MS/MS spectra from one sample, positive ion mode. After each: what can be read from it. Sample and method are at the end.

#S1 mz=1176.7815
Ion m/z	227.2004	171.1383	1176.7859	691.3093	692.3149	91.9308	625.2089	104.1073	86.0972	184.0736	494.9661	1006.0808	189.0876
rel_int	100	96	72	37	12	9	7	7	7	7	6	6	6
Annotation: Small ions: 104.1073 C5H14NO+, 86.0972 C5H12N+. No confident formula. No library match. Retention time: 4.4 min.

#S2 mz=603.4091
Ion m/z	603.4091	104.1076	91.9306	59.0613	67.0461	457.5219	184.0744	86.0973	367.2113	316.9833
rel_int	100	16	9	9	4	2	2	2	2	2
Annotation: Small ions: 104.1076 C5H14NO+, 86.0973 C5H12N+, 59.0613 C2H7N2+. Often a marker: 104.1076 (choline); isomers are possible. No confident formula. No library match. Retention time: 4.2 min.

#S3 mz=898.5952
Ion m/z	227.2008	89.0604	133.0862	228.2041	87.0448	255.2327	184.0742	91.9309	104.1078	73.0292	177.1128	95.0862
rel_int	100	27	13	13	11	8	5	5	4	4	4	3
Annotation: Tentative composition C52H85NO9P+. This scan alone may not settle the call. (p = 0.82). Retention time: 4.9 min.
Peak formulas, by exact mass: 73.0292 = C3H5O2+; 87.0448 = C4H7O2+; 104.1078 = C5H14NO+; 184.0742 = C5H15NO4P+; 227.2008 = C14H27O2+; 255.2327 = C16H31O2+

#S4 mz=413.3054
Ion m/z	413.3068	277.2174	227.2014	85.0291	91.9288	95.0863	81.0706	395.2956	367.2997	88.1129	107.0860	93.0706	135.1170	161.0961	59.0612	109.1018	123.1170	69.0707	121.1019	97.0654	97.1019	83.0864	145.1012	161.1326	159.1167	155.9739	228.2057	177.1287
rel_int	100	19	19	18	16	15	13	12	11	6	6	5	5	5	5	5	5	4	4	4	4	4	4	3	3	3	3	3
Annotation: Tentative composition C27H41O3+. (p = 0.56). Retention time: 4.4 min.
Chance of each structure for C27H40O3 [M+H]+: CC(CCCC(C)C1CCC2C3=CCC4=CC(=O)CCC4(C)C3CCC21C)C(=O)O 0.07; Calcipotriol, C=C1C(=CC=C2CCCC3(C)C2CCC3C(C)C=CC(O)C2CC2)CC(O)CC1O 0.04; none of these 0.89
Peak formulas, by exact mass: 69.0707 = C5H9+; 81.0706 = C6H9+; 83.0864 = C6H11+; 85.0291 = C4H5O2+; 93.0706 = C7H9+; 95.0863 = C7H11+; 97.0654 = C6H9O+; 97.1019 = C7H13+; 107.0860 = C8H11+; 109.1018 = C8H13+; 121.1019 = C9H13+; 123.1170 = C9H15+; 135.1170 = C10H15+; 145.1012 = C11H13+; 159.1167 = C12H15+; 161.0961 = C11H13O+; 161.1326 = C12H17+; 177.1287 = C12H17O+; 227.2014 = C14H27O2+ loss of C13H14O; 277.2174 = C18H29O2+ loss of C9H12O; 367.2997 = C26H39O+ loss of CH2O2; 395.2956 = C27H39O2+ loss of H2O; 413.3068 = C27H41O3+ (precursor)

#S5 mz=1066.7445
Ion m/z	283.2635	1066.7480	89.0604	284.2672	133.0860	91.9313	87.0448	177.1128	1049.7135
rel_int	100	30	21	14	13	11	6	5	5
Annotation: Ion C52H108NO20+, likely [M+NH4]+ of C52H104O20; structure open. (p = 0.82). Retention time: 4.5 min.
Chance of each structure for C52H104O20 [M+NH4]+: CCCCCCCCCCCCCCCC(=O)OCCOCCOCCOCCOCCOCCOCCOCCOCCOCCOCCOCCOCCOCCOCCOCCOCCOCCO (in silico) 0.20; none of these 0.80
Peak formulas, by exact mass: 87.0448 = C4H7O2+; 89.0604 = C4H9O2+; 133.0860 = C6H13O3+; 177.1128 = C8H17O4+; 283.2635 = C18H35O2+; 1066.7480 = C52H108NO20+ (precursor)

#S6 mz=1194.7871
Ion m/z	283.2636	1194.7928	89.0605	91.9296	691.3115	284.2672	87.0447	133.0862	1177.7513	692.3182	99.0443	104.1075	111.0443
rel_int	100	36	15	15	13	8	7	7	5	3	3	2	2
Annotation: Small ions: 89.0605 C4H9O2+, 87.0447 C4H7O2+. Often a marker: 89.0605 (polyethylene glycol unit); isomers are possible. No confident formula. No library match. Retention time: 4.4 min.

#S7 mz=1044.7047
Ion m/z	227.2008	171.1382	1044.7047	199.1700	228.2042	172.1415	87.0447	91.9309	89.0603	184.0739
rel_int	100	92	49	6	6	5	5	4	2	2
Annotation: Tentative composition C50H103NNaO19+. Another ion of the same compound would help confirm this. (p = 0.88). Retention time: 4.5 min.
Peak formulas, by exact mass: 87.0447 = C4H7O2+; 171.1382 = C10H19O2+; 199.1700 = C12H23O2+; 227.2008 = C14H27O2+; 1044.7047 = C50H103NNaO19+ (precursor)

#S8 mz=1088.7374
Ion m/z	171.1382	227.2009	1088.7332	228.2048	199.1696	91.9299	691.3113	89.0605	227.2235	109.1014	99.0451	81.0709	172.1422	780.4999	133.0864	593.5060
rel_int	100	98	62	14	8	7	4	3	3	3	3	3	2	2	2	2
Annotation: Tentative composition C52H107NNaO20+. Another ion of the same compound would help confirm this. (p = 0.70). Retention time: 4.5 min.
Peak formulas, by exact mass: 171.1382 = C10H19O2+; 199.1696 = C12H23O2+; 227.2009 = C14H27O2+; 1088.7332 = C52H107NNaO20+ (precursor)

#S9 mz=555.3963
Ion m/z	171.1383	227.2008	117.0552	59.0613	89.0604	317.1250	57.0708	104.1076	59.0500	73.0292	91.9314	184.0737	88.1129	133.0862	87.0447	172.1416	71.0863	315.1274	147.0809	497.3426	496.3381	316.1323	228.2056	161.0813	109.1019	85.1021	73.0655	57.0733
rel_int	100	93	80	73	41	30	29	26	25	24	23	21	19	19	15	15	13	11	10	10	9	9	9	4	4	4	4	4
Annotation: Small ions: 117.0552 C5H9O3+, 104.1076 C5H14NO+, 89.0604 C4H9O2+, 88.1129 C5H14N+, 87.0447 C4H7O2+, 73.0292 C3H5O2+, 71.0863 C5H11+, 59.0613 C2H7N2+, 59.0500 C3H7O+, 57.0708 C4H9+. Often a marker: 104.1076 (choline), 89.0604 (polyethylene glycol unit); isomers are possible. No confident formula. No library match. Retention time: 4.5 min.

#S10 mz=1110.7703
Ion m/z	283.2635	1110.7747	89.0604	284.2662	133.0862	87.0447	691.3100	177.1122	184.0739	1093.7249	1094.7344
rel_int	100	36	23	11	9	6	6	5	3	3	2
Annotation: Small ions: 89.0604 C4H9O2+, 87.0447 C4H7O2+. Often a marker: 89.0604 (polyethylene glycol unit); isomers are possible. No confident formula. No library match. Retention time: 4.5 min.

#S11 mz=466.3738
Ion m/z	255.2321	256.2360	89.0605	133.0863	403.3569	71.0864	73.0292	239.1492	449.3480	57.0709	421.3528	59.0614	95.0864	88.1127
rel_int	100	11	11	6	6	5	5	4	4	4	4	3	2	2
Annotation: Tentatively CCCCCCCCCCCCCC(=O)OCCOCCOCCOCCOCCO or a related isomer (C24H48O7, [M+NH4]+). (p = 0.67). Retention time: 4.4 min.
Chance of each structure for C24H48O7 [M+NH4]+: CCCCCCCCCCCCCC(=O)OCCOCCOCCOCCOCCO 0.67; none of these 0.33
Peak formulas, by exact mass: 71.0864 = C5H11+; 73.0292 = C3H5O2+; 239.1492 = C10H23O6+; 255.2321 = C16H31O2+

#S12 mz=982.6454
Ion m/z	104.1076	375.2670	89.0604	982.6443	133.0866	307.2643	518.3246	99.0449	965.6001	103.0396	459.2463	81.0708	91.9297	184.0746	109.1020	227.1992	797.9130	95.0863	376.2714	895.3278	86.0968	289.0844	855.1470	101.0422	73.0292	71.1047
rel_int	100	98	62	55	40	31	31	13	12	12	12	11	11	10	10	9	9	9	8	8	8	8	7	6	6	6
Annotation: Small ions: 109.1020 C8H13+, 104.1076 C5H14NO+, 103.0396 C4H7O3+, 95.0863 C7H11+, 89.0604 C4H9O2+, 86.0968 C5H12N+, 81.0708 C6H9+, 73.0292 C3H5O2+. Often a marker: 104.1076 (choline), 89.0604 (polyethylene glycol unit); isomers are possible. No confident formula. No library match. Retention time: 4.0 min.

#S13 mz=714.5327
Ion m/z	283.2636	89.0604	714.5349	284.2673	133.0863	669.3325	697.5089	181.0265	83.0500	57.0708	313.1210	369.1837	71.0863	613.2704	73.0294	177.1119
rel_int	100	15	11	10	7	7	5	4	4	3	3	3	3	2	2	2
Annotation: [M+NH4]+ of C36H72O12; probably CCCCCCCCCCCCCCCC(=O)OCCOCCOCCOCCOCCOCCOCCOCCOCCOCCO or a near isomer. Class: Fatty Acyls. (p = 0.71). Retention time: 5.0 min.
Chance of each structure for C36H72O12 [M+NH4]+: CCCCCCCCCCCCCCCC(=O)OCCOCCOCCOCCOCCOCCOCCOCCOCCOCCO 0.71; none of these 0.29
Peak formulas, by exact mass: 83.0500 = C5H7O+; 89.0604 = C4H9O2+; 133.0863 = C6H13O3+; 283.2636 = C18H35O2+; 697.5089 = C36H73O12+ loss of NH3; 714.5349 = C36H76NO12+ (precursor)

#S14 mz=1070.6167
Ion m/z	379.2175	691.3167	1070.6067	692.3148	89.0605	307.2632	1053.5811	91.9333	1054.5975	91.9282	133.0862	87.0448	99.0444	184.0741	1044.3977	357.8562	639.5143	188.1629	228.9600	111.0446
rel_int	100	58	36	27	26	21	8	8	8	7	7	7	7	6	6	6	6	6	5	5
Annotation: Small ions: 89.0605 C4H9O2+, 87.0448 C4H7O2+. Often a marker: 89.0605 (polyethylene glycol unit); isomers are possible. No confident formula. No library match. Retention time: 4.4 min.

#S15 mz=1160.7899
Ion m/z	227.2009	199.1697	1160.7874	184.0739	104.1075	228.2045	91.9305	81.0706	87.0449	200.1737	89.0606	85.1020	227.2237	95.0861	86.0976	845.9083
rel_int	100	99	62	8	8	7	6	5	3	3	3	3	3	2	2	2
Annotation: Small ions: 104.1075 C5H14NO+, 81.0706 C6H9+. No confident formula. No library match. Retention time: 5.1 min.

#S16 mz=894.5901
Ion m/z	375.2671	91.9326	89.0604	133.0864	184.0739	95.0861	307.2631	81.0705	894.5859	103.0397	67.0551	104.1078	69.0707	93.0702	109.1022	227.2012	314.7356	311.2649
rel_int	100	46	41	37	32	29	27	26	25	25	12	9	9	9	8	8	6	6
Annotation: Small ions: 109.1022 C8H13+, 104.1078 C5H14NO+, 103.0397 C4H7O3+, 95.0861 C7H11+, 93.0702 C7H9+, 89.0604 C4H9O2+, 81.0705 C6H9+, 69.0707 C5H9+, 67.0551 C5H7+. Often a marker: 89.0604 (polyethylene glycol unit); isomers are possible. No confident formula. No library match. Retention time: 4.1 min.

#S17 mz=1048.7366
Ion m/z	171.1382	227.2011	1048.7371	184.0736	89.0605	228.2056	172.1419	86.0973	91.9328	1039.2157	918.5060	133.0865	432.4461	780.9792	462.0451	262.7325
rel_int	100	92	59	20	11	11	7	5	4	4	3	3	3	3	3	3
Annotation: Ion C52H106NO19+, likely [M+NH4]+ of C52H102O19; structure open. (p = 0.75). Retention time: 4.6 min.
Chance of each structure for C52H102O19 [M+NH4]+: CCCCCCCCCCCC(=O)OCCOCCOCCOCCOCCOCCOCCOCCOCCOCCOCCOCCOCCOCCOCCOCCOC(=O)CCCCCCC (in silico) 0.19; none of these 0.81
Peak formulas, by exact mass: 89.0605 = C4H9O2+; 171.1382 = C10H19O2+; 184.0736 = C9H12O4+•; 227.2011 = C14H27O2+; 1048.7371 = C52H106NO19+ (precursor)

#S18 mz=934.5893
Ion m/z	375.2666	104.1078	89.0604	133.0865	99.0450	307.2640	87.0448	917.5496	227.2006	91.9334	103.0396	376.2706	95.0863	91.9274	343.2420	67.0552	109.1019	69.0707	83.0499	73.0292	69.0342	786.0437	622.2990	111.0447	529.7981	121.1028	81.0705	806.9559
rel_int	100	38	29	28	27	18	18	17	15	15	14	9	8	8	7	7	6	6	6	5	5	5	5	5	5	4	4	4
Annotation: Small ions: 109.1019 C8H13+, 104.1078 C5H14NO+, 103.0396 C4H7O3+, 95.0863 C7H11+, 89.0604 C4H9O2+, 87.0448 C4H7O2+, 73.0292 C3H5O2+, 69.0707 C5H9+, 67.0552 C5H7+. Often a marker: 104.1078 (choline), 89.0604 (polyethylene glycol unit); isomers are possible. No confident formula. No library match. Retention time: 4.0 min.

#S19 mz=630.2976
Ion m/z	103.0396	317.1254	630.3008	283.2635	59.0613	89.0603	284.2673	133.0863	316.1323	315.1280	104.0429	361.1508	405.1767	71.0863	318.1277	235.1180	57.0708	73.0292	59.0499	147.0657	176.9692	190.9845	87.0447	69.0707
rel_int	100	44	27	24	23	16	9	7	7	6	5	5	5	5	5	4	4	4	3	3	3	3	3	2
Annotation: Small ions: 103.0396 C4H7O3+, 89.0603 C4H9O2+, 59.0613 C2H7N2+. Often a marker: 89.0603 (polyethylene glycol unit); isomers are possible. No confident formula. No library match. Retention time: 4.3 min.

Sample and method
Organism: Homo sapiens
Instrument: Q-Exactive
Study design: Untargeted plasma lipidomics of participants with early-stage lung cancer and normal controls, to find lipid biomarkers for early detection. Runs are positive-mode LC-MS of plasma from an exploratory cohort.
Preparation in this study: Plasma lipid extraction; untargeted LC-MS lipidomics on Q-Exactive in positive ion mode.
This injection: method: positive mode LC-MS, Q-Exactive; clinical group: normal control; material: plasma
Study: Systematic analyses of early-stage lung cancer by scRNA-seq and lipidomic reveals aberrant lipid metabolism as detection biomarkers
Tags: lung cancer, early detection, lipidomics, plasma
